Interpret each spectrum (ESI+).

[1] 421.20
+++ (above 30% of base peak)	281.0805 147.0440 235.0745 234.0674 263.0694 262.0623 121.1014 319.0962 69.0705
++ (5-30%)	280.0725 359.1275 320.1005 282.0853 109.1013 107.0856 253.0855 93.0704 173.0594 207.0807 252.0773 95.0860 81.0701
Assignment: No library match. No formula scored well. Fragments with one fitting formula: 109.1013 C8H13+, 107.0856 C8H11+, 95.0860 C7H11+, 93.0704 C7H9+, 81.0701 C6H9+, 69.0705 C5H9+. Retention time: 316 s.

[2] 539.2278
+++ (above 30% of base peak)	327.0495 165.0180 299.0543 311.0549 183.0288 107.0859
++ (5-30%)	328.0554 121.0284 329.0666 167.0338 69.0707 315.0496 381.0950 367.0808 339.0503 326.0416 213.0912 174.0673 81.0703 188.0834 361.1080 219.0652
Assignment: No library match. No formula scored well. Fragments with one fitting formula: 165.0180 C8H5O4+, 107.0859 C8H11+, 81.0703 C6H9+. Retention time: 316 s.

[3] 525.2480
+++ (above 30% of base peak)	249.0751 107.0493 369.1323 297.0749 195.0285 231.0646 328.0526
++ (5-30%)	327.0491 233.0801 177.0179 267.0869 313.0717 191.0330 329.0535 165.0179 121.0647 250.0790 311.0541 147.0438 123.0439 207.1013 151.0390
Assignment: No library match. No formula scored well. Fragments with one fitting formula: 123.0439 C7H7O2+, 121.0647 C8H9O+, 107.0493 C7H7O+. Retention time: 318 s.

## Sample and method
Organism or sample type: Euphorbiaceae
Acquired on: Q-Exactive Plus
Study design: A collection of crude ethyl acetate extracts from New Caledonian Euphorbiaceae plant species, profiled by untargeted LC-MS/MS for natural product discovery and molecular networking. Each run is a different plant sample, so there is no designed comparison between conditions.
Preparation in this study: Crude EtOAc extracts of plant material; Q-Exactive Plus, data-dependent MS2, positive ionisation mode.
Setting: New Caledonia
Extract: ethyl acetate
Method: Q-Exactive Plus, ddMS2, positive mode
Material: plant crude extract
Study: New Caledonian Euphorbiaceae part1
MassIVE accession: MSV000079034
